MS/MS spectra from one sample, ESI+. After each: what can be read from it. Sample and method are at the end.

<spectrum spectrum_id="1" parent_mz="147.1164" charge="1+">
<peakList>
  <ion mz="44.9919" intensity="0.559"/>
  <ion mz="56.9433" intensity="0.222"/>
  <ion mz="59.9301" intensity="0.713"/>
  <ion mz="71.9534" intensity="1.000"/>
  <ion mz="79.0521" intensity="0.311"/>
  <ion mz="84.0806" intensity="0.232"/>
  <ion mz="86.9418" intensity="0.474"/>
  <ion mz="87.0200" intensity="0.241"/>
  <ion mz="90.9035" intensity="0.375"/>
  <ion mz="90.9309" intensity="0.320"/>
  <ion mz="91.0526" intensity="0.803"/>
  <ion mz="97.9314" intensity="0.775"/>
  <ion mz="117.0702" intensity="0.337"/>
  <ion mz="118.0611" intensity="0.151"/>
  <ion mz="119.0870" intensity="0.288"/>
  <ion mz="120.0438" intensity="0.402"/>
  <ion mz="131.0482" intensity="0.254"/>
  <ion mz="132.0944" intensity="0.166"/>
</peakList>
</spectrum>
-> Fragments with one fitting formula: 117.0702 C9H9+. No formula scored well. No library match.

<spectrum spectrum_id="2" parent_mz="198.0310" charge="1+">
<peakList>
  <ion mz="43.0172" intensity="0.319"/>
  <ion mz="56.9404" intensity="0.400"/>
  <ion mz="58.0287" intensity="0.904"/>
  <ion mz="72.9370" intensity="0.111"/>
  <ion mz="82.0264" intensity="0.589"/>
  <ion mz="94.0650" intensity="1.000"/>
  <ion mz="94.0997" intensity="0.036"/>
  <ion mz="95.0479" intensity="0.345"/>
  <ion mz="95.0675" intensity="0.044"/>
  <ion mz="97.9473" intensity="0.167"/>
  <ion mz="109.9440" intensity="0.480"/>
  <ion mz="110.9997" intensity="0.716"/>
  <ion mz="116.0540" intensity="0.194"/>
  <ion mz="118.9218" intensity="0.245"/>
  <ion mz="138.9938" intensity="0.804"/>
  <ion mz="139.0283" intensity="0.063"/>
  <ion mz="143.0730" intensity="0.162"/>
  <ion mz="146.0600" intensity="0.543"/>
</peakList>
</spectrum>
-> Tentative composition C9H9ClNO2+. Confidence 0.68.
Assigned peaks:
  146.0600 C9H8NO+ loss of HClO
  138.9938 C7H4ClO+ loss of C2H5NO
  110.9997 C6H4Cl+ loss of C3H5NO2
  94.0650 C6H8N+
  58.0287 C2H4NO+
  43.0172 C2H3O+
Chance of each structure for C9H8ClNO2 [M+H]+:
  1-(4-chlorophenyl)-2-hydroxyiminopropan-1-one, CC(=NO)C(=O)c1ccc(Cl)cc1 (0.13)
  2-(2-chlorophenyl)-N-methyl-2-oxoacetamide, CNC(=O)C(=O)c1ccccc1Cl (0.04)
  something else (0.83)

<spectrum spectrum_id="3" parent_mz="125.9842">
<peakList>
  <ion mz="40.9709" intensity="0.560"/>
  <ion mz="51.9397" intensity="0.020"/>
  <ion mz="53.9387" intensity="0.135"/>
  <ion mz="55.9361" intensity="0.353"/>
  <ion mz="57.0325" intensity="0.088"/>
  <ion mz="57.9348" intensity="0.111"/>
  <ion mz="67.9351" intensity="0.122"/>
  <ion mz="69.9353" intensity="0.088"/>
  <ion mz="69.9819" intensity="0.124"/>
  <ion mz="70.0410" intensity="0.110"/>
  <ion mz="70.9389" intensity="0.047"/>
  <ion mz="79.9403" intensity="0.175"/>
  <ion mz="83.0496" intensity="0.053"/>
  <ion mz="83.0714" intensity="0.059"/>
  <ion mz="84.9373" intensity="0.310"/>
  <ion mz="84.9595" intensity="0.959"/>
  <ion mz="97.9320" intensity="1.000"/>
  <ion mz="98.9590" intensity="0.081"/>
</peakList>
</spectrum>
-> Likely inorganic or metal-containing ion. Confidence 0.80.

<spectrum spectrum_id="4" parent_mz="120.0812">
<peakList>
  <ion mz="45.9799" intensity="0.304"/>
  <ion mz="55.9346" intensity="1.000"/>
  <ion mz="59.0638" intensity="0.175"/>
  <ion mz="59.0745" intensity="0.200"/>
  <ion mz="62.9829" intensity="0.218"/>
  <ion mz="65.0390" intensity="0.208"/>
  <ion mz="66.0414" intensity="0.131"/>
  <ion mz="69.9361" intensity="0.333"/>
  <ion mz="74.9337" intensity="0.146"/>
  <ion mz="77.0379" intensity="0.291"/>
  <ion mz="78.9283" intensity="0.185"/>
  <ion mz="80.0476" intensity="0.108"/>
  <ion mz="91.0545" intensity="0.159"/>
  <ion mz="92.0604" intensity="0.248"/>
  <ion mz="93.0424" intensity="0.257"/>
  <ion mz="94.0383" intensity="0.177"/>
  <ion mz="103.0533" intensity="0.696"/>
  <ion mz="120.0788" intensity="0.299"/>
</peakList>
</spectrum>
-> Fragments with one fitting formula: 103.0533 C8H7+, 91.0545 C7H7+, 77.0379 C6H5+, 65.0390 C5H5+. Commonly read as 91.0545 (benzyl or tropylium), though other structures fit. No formula scored well. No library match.

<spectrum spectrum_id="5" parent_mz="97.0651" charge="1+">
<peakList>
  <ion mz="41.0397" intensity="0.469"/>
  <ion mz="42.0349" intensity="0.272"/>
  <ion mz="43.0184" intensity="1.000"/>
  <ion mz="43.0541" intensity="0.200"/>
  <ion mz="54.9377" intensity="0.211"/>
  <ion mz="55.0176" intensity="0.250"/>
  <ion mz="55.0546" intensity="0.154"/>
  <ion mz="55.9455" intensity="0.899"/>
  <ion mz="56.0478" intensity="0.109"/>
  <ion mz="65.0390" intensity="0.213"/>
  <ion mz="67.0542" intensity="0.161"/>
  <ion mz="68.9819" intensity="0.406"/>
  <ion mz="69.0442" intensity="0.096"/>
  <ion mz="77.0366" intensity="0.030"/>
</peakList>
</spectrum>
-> C6H9O+; most likely C6H8O as [M+H]+. No structure assigned.

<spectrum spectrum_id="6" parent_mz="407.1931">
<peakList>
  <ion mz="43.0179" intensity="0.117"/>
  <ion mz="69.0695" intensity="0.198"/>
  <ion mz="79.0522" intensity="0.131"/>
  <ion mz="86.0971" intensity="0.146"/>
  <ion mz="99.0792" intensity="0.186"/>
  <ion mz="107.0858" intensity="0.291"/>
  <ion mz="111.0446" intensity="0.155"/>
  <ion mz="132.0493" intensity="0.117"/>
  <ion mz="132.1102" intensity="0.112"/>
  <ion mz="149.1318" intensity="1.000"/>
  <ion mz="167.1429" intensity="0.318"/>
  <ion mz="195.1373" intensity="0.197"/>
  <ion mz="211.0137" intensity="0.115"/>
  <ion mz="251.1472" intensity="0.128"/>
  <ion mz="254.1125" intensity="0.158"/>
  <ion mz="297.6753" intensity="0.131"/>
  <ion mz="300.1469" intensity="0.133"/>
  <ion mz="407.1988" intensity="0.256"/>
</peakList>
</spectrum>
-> Fragments with one fitting formula: 167.1429 C11H19O+, 149.1318 C11H17+, 111.0446 C6H7O2+, 107.0858 C8H11+, 86.0971 C5H12N+, 69.0695 C5H9+, 43.0179 C2H3O+. No formula scored well. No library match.

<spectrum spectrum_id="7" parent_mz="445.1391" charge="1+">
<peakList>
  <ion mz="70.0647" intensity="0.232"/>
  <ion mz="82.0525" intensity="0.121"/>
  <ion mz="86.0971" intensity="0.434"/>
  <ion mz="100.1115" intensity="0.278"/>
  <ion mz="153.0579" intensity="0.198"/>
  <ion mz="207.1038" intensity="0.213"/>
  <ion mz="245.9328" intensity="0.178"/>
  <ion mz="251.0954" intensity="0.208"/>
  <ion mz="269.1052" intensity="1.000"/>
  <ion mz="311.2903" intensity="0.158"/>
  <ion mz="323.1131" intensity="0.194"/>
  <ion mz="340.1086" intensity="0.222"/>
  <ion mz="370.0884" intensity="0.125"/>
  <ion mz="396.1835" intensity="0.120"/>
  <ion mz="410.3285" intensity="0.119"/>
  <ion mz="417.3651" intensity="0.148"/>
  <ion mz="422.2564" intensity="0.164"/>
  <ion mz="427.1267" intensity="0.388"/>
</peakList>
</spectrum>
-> Fragments with one fitting formula: 100.1115 C6H14N+, 86.0971 C5H12N+, 70.0647 C4H8N+. Commonly read as 86.0971 (leucine or isoleucine immonium), 70.0647 (proline immonium), though other structures fit. No formula scored well. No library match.

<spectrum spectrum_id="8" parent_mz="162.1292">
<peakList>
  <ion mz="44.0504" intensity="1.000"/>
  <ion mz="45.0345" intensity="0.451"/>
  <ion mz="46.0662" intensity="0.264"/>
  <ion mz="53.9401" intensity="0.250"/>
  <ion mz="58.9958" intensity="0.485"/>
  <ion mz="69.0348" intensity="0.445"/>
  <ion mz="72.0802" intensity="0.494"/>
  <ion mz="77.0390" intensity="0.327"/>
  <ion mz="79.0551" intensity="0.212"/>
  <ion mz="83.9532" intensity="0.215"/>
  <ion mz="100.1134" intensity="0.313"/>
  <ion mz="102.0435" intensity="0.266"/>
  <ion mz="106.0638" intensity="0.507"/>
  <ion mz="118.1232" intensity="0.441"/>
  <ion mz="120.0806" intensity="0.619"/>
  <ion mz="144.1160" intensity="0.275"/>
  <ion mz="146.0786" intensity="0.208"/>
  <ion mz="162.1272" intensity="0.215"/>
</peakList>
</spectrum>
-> Fragments with one fitting formula: 120.0806 C8H10N+, 77.0390 C6H5+, 72.0802 C4H10N+. Commonly read as 120.0806 (phenylalanine immonium), though other structures fit. No formula scored well. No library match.

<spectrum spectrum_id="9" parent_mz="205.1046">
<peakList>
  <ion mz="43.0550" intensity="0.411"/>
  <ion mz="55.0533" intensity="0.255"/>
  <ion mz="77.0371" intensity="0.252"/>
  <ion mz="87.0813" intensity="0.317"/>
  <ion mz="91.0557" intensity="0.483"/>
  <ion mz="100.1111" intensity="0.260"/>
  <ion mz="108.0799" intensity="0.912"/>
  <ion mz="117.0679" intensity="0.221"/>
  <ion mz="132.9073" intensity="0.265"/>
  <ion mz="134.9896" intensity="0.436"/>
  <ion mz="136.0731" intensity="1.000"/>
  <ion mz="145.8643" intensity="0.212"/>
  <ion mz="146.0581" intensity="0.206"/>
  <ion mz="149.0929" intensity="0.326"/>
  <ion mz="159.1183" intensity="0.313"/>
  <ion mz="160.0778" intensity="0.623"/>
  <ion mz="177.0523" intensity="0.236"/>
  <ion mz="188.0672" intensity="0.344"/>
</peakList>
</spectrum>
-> Fragments with one fitting formula: 108.0799 C7H10N+, 55.0533 C4H7+, 43.0550 C3H7+. No formula scored well. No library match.

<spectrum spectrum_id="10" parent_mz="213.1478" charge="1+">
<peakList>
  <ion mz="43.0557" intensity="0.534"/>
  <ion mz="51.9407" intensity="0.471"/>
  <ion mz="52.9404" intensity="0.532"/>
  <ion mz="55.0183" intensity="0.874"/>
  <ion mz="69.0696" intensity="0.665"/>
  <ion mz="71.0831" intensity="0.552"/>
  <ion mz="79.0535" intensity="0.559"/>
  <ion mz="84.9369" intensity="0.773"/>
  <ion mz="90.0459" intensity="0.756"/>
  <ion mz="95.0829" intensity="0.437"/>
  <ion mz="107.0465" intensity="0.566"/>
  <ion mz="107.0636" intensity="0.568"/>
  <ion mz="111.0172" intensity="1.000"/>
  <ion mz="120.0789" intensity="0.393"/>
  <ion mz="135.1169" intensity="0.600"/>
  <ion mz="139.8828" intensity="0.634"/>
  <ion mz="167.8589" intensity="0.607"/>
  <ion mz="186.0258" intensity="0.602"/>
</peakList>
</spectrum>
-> Fragments with one fitting formula: 135.1169 C10H15+, 79.0535 C6H7+, 69.0696 C5H9+, 55.0183 C3H3O+. No formula scored well. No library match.

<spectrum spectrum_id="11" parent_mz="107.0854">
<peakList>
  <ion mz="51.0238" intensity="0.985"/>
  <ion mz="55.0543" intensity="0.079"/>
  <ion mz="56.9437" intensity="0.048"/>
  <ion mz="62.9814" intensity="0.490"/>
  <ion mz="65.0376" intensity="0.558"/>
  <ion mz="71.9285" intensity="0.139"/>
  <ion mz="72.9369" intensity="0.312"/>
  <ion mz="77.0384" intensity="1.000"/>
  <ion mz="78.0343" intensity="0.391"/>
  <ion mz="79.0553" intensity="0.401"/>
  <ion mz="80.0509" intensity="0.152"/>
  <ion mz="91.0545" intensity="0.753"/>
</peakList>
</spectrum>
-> Tentative composition C8H11+. The call may need more than this one scan. Confidence 0.77.
Assigned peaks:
  91.0545 C7H7+ loss of CH4
  77.0384 C6H5+ loss of C2H6
  65.0376 C5H5+ loss of C3H6
  55.0543 C4H7+ loss of C4H4
  51.0238 C4H3+ loss of C4H8

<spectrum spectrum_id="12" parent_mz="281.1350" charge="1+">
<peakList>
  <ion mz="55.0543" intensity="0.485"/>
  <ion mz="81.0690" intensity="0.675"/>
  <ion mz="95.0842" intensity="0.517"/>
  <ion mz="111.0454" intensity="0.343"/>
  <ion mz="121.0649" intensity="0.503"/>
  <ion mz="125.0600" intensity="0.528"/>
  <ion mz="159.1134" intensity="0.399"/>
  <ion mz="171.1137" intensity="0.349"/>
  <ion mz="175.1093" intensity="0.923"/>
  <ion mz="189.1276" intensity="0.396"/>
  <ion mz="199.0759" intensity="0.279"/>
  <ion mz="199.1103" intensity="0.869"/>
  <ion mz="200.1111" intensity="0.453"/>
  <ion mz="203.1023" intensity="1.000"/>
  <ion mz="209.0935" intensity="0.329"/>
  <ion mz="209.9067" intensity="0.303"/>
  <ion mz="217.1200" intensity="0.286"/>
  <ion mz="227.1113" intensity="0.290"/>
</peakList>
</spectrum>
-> Tentative composition C13H22NaO5+. This ion alone may not settle the call.

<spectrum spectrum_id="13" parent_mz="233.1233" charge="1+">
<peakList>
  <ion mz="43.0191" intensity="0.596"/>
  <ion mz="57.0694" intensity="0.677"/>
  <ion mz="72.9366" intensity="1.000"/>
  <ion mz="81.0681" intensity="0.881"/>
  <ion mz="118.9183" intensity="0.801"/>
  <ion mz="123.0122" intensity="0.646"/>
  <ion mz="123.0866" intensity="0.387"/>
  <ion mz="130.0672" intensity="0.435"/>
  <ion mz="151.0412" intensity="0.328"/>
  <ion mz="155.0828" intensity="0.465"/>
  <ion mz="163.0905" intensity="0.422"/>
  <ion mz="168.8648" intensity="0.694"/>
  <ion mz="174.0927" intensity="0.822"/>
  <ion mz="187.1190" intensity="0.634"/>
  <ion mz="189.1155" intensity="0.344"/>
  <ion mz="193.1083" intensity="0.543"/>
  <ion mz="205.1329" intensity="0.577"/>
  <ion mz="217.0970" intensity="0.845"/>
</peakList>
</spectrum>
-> Mass differences fit CH2O2 to 187.1190. No formula scored well. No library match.

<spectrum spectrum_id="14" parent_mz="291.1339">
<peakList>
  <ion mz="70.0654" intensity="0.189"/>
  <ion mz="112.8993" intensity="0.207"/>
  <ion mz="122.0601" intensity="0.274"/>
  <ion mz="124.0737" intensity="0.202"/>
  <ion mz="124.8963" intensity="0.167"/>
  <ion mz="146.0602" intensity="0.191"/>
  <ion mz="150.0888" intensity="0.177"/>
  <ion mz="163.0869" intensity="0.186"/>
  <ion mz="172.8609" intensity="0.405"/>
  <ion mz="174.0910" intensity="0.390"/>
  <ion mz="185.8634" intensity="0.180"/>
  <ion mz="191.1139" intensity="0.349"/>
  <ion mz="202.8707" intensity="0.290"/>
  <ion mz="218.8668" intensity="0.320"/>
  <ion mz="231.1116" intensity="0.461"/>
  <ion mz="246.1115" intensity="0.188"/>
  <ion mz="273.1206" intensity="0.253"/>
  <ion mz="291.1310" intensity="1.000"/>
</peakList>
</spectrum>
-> Fragments with one fitting formula: 122.0601 C7H8NO+, 70.0654 C4H8N+. Commonly read as 70.0654 (proline immonium), though other structures fit. No formula scored well. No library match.

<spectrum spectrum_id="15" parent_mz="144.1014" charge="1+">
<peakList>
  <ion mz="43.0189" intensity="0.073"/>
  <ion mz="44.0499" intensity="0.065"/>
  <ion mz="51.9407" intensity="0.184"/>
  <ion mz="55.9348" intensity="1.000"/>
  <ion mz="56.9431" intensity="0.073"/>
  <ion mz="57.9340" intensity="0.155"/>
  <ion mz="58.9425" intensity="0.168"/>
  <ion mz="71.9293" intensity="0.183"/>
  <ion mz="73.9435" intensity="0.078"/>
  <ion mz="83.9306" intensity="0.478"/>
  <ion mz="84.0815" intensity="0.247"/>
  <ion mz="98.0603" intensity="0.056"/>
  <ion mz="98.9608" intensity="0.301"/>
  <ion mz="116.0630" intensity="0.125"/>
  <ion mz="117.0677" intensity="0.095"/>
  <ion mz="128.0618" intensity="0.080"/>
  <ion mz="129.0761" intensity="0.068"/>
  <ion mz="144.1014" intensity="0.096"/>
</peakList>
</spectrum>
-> The ion is C7H14NO2+. Much of the strong signal is not assigned to this ion.

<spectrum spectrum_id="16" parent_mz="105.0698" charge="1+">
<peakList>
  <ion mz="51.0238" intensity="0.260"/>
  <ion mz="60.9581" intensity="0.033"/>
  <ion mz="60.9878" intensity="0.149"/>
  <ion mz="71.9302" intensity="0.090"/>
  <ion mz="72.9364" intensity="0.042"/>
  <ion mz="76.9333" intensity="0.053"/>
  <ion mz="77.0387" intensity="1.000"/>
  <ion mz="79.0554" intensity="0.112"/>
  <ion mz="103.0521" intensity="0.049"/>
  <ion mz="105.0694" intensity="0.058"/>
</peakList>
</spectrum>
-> Tentative composition C8H9+. The call may need more than this one scan. Confidence 0.73.
Assigned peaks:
  105.0694 precursor
  77.0387 C6H5+ loss of C2H4
  51.0238 C4H3+ loss of C4H6

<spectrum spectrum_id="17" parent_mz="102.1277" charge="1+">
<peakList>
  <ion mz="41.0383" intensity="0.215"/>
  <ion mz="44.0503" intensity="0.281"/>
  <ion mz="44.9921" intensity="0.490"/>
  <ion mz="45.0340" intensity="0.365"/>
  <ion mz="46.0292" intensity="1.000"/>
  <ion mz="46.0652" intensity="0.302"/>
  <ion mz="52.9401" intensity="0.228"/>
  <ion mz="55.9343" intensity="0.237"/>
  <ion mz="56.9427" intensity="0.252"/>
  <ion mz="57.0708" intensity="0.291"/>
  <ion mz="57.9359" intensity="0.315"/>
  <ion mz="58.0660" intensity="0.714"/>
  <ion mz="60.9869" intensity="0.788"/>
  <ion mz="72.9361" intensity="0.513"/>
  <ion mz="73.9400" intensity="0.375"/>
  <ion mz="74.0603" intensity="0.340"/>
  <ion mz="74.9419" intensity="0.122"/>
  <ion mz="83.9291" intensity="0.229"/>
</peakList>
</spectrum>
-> C6H16N+; most likely C6H15N as [M+H]+. No structure assigned. Much of the strong signal is not assigned to this ion.

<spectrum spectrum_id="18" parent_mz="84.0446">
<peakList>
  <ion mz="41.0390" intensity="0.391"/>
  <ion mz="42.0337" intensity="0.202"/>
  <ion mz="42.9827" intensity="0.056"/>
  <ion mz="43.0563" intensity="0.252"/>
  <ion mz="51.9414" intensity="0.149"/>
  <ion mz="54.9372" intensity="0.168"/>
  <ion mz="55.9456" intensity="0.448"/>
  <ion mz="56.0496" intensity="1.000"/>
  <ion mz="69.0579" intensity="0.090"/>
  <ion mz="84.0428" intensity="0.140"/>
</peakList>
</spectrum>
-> Tentative composition C4H6NO+. The call may need more than this one scan. Confidence 0.78.
Assigned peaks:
  56.0496 C3H6N+ loss of CO
  42.0337 C2H4N+ loss of C2H2O
  41.0390 C3H5+ loss of HNCO

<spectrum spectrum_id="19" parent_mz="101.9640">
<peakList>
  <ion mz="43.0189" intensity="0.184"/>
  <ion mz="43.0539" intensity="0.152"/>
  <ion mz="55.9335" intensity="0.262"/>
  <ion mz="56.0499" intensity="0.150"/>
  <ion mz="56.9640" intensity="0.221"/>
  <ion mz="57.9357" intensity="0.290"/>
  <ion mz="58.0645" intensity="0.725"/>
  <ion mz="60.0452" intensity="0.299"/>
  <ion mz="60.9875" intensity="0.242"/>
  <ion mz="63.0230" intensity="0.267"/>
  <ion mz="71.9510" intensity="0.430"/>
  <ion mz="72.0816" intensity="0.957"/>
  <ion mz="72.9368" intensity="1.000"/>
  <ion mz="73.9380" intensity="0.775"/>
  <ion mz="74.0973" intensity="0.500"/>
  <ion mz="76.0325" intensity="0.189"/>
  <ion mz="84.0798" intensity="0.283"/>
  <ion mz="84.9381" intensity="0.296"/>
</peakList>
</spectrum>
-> Mass differences fit NH3 to 84.9381. No formula scored well. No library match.

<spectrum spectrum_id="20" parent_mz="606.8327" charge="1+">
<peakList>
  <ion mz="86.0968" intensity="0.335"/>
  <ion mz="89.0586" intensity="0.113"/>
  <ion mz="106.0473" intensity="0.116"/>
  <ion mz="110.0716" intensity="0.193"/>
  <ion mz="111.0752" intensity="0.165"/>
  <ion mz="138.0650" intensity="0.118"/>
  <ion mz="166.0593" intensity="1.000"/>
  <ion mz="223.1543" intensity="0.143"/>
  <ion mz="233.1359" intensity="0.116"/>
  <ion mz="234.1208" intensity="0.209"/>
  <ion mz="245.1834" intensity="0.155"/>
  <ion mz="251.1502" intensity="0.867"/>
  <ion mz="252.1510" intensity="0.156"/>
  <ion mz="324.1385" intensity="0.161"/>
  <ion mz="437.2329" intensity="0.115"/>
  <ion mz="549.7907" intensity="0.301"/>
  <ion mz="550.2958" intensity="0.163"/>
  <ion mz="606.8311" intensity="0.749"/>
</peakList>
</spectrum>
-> Fragments with one fitting formula: 86.0968 C5H12N+. Commonly read as 86.0968 (leucine or isoleucine immonium), though other structures fit. No formula scored well. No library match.

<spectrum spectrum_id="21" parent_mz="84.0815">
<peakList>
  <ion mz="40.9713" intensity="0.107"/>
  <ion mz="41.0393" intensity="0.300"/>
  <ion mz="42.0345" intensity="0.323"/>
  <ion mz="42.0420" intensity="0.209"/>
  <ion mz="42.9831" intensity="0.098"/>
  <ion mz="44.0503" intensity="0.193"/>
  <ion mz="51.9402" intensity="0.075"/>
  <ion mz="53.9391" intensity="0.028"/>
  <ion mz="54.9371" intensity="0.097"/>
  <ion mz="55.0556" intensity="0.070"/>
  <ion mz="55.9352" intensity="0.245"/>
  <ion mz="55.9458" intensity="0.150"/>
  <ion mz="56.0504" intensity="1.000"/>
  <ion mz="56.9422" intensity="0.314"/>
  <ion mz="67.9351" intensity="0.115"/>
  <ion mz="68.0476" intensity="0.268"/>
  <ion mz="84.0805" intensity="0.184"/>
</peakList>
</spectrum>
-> Mass differences fit C2H4 to 56.0504, C3H6 to 42.0345. Fragments with one fitting formula: 44.0503 C2H6N+, 42.0345 C2H4N+, 41.0393 C3H5+. No formula scored well. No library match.

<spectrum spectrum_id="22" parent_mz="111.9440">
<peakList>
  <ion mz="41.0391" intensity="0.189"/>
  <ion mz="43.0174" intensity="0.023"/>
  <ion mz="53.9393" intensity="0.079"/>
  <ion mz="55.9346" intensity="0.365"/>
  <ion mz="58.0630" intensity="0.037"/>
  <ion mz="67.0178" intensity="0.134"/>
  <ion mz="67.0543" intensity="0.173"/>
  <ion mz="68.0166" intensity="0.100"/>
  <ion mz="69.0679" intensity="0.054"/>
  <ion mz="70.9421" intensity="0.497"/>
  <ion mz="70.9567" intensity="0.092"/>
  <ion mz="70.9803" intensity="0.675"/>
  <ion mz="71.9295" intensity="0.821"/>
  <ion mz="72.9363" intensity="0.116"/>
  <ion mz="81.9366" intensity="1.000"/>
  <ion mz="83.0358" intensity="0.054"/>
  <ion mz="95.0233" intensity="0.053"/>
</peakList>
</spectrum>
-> Likely inorganic or metal-containing ion. Confidence 0.80.

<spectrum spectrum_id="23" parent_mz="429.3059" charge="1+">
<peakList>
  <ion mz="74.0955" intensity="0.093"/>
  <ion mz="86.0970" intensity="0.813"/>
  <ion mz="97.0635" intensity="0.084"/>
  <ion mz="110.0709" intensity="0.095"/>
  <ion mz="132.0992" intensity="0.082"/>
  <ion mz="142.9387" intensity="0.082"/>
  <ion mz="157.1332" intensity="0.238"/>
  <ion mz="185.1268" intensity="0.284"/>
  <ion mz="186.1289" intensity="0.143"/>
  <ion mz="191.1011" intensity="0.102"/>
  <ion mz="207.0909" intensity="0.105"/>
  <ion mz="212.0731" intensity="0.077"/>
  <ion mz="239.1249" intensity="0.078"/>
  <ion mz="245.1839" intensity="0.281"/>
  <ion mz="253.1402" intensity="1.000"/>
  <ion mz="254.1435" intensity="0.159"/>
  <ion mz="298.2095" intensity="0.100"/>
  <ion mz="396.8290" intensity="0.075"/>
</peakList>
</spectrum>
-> Tentative composition C21H41N4O5+.

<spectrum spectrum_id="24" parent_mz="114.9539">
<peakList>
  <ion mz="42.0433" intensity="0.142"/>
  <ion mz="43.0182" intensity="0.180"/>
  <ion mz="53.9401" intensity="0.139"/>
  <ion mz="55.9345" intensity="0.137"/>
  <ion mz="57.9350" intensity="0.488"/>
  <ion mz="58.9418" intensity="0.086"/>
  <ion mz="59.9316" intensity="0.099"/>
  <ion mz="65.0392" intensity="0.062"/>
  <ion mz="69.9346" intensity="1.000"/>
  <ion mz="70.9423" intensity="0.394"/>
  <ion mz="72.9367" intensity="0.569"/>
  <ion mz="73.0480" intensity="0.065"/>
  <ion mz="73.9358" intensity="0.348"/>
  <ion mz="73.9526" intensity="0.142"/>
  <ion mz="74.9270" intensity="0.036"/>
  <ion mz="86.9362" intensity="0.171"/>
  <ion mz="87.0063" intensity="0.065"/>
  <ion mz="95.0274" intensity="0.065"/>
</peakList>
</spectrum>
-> Likely inorganic or metal-containing ion. Confidence 0.80.

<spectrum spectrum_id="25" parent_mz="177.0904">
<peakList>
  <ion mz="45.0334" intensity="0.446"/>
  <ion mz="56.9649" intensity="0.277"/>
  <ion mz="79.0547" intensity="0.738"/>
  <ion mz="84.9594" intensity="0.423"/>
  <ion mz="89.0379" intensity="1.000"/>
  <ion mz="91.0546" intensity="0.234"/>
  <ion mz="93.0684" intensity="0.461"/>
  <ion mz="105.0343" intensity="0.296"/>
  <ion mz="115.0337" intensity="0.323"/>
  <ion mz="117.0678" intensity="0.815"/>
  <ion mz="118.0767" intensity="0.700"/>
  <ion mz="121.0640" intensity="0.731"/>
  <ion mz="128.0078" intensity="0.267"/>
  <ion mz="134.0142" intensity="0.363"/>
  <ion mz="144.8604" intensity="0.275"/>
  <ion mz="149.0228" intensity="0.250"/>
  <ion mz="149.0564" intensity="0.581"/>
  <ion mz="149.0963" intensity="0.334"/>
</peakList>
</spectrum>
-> The ion is C11H13O2+.

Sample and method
Species: Homo sapiens
Instrument: 6545 Q-TOF LC/MS
Data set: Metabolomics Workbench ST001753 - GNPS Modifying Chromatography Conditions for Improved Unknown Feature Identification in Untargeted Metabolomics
